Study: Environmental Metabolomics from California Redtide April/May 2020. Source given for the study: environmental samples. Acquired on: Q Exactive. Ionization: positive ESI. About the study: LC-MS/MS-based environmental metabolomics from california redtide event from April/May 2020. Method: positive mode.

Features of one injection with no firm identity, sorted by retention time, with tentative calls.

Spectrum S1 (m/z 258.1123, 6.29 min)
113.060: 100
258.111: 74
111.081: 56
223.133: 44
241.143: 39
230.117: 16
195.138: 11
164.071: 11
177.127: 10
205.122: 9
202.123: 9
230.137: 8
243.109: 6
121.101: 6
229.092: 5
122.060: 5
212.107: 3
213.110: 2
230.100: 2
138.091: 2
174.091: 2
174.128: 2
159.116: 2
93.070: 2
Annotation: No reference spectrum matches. No confident formula. Low-mass fragments fit 113.060 C6H9O2+, 111.081 C7H11O+.

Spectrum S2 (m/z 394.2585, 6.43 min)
155.070: 100 C8H11O3+
97.065: 69 C6H9O+
313.179: 60
93.070: 59 C7H9+
169.101: 52 C13H13+
249.163: 52
131.085: 46 C10H11+
157.102: 42 C12H13+
109.065: 41 C7H9O+
155.085: 38 C12H11+
123.080: 36
99.045: 34 C5H7O2+
167.070: 33 C9H11O3+
81.070: 32 C6H9+
129.070: 31 C10H9+
267.175: 31 C19H23O+
95.086: 31 C7H11+
143.086: 30 C11H11+
207.117: 30 C16H15+
295.168: 29
183.117: 29 C14H15+
83.050: 27 C5H7O+
133.101: 27 C10H13+
111.081: 26 C7H11O+
117.070: 26 C9H9+
113.060: 25 C6H9O2+
336.187: 25
119.085: 25 C9H11+
91.055: 24 C7H7+
145.101: 23 C11H13+
105.070: 22 C8H9+
79.055: 21 C6H7+
187.112: 21 C13H15O+
159.117: 21 C12H15+
107.086: 21 C8H11+
331.190: 21
Annotation: Ion formula probably C22H36NO5+. Confidence 0.89.
Structure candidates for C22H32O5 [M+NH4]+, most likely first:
12,13-bisepieupalmerin acetate, C=C1C(=O)OC2C1CC1OC1(C)CCC=C(C)CCCC(C)C2OC(C)=O, p=0.09
COC(=O)C1=CCCC2(C)OC2CCC(C(=O)OC)=CC=C(C(C)C)CC1, p=0.03
CC(=O)OC1OC2C=C(C)CCC3OC3(C)CCC=C(C)CCC23OC13C, p=0.03
something else, p=0.85

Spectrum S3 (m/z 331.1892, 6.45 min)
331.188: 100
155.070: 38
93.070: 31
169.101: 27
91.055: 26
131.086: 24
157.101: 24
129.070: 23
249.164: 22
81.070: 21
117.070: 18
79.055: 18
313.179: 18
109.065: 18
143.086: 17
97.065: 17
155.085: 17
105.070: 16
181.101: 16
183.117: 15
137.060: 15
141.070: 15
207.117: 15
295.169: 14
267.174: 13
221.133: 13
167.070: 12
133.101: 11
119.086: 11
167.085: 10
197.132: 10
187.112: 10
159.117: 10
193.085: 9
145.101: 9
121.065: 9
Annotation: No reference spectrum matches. No confident formula. Losses from the precursor: H2O to 313.179, 2 H2O to 295.169, CH2O2 + H2O to 267.174. Low-mass fragments fit 159.117 C12H15+, 157.101 C12H13+, 145.101 C11H13+, 143.086 C11H11+, 141.070 C11H9+, 133.101 C10H13+, 131.086 C10H11+, 129.070 C10H9+, 121.065 C8H9O+, 119.086 C9H11+, 117.070 C9H9+, 109.065 C7H9O+, 105.070 C8H9+, 97.065 C6H9O+, 93.070 C7H9+, 91.055 C7H7+, 81.070 C6H9+, 79.055 C6H7+.

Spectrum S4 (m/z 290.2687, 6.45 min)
290.269: 100 C16H36NO3+ (precursor)
272.258: 38
200.201: 19 C12H26NO+ loss of C4H10O2
106.087: 15 C4H12NO2+
118.086: 13 C5H12NO2+
123.081: 10
88.076: 9 C4H10NO+
97.065: 6 C6H9O+
95.086: 5 C7H11+
102.092: 4 C5H12NO+
137.096: 4
99.045: 4 C5H7O2+
272.223: 4
83.086: 3 C6H11+
97.102: 3 C7H13+
121.102: 3
109.102: 3 C8H13+
101.060: 2 C5H9O2+
209.154: 2
181.123: 2
254.248: 2 C16H32NO+ loss of 2 H2O
255.159: 2
111.081: 1
119.086: 1
221.154: 1
115.076: 1
239.163: 1
111.117: 1
163.112: 1
174.112: 1
99.081: 1
109.065: 1
159.117: 1
90.977: 1
177.128: 1
249.110: 1
Annotation: Ion formula C16H36NO3+; adduct and structure open. Confidence 0.94.

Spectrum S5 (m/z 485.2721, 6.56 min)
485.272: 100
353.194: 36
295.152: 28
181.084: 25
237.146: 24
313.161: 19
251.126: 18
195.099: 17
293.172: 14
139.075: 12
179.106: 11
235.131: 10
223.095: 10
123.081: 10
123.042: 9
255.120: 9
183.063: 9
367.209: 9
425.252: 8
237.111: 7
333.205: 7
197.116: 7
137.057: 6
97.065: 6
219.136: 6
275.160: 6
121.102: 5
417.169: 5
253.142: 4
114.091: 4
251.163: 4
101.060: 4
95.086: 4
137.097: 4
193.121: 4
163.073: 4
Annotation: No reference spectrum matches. No confident formula. Losses from the precursor: C2H4O2 to 425.252. Low-mass fragments fit 114.091 C6H12NO+, 101.060 C5H9O2+, 97.065 C6H9O+, 95.086 C7H11+.

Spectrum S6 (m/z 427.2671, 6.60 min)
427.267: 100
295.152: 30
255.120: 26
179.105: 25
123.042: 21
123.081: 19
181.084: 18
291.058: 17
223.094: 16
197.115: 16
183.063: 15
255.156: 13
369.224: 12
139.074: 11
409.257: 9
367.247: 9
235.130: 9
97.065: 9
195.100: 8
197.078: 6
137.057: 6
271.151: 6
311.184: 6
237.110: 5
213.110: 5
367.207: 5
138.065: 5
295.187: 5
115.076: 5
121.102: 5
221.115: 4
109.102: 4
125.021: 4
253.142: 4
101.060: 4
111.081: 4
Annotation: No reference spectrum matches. Ranked ion formulas (unconfirmed): C21H40NaO7+ 0.13. Losses from the precursor: H2O to 409.257, C2H4O2 to 367.247. Low-mass fragments fit 115.076 C6H11O2+, 111.081 C7H11O+, 109.102 C8H13+, 101.060 C5H9O2+, 97.065 C6H9O+.

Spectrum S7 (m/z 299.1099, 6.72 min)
299.110: 100 C12H20NaO7+ (precursor)
123.081: 8
143.087: 7
121.101: 6
109.102: 5 C8H13+
263.163: 5
107.086: 5 C8H11+
211.057: 5
271.077: 5
153.092: 5 C9H13O2+
95.086: 4 C7H11+
111.081: 4 C7H11O+
97.065: 4 C6H9O+
137.096: 4
113.060: 4 C6H9O2+
135.081: 4 C9H11O+
119.086: 3 C9H11+
245.153: 3
183.063: 3 C7H12NaO4+
125.096: 3 C8H13O+
101.060: 3 C5H9O2+
163.032: 3
235.169: 3
167.105: 3 C8H16NaO2+
123.117: 3 C9H15+
111.044: 3 C6H7O2+
164.036: 3
115.075: 3 C6H11O2+
81.070: 2 C6H9+
281.175: 2
109.065: 2 C7H9O+
127.112: 2 C8H15O+
83.050: 2 C5H7O+
133.101: 2 C10H13+
217.159: 2
93.070: 2 C7H9+
Annotation: Ion formula probably C12H20NaO7+. This spectrum alone may not be enough to confirm it. Confidence 0.57.
Structure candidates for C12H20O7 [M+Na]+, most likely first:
Triethyl citrate, CCOC(=O)CC(O)(CC(=O)OCC)C(=O)OCC, p=0.40
something else, p=0.60

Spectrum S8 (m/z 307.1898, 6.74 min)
109.102: 100 C8H13+
307.189: 31 C18H27O4+ (precursor)
203.104: 16
109.065: 11 C7H9O+
123.081: 10
151.075: 8 C9H11O2+
137.060: 7 C8H9O2+
249.110: 7
183.117: 6
225.127: 6 C16H17O+ loss of C2H10O3
289.142: 6
289.180: 5 C18H25O3+ loss of H2O
119.086: 5 C9H11+
243.138: 5 C16H19O2+ loss of C2H8O2
137.097: 5
271.168: 5
207.117: 4 C16H15+
81.071: 4 C6H9+
93.070: 4
131.086: 4
261.147: 4
105.070: 4
95.086: 4
179.107: 4
107.086: 4
97.065: 4
133.101: 4
135.081: 3
121.102: 3
197.133: 3
127.112: 3
169.047: 3
95.050: 3
161.096: 3
271.134: 3
117.070: 3
Annotation: Likely formula C18H26O4 ([M+H]+, ion C18H27O4+). Confidence 0.76.
Structure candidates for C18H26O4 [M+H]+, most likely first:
CC(=O)C=CC=C(C)C(=O)CC12OC1(C)CC(O)CC2(C)C, p=0.18
something else, p=0.82
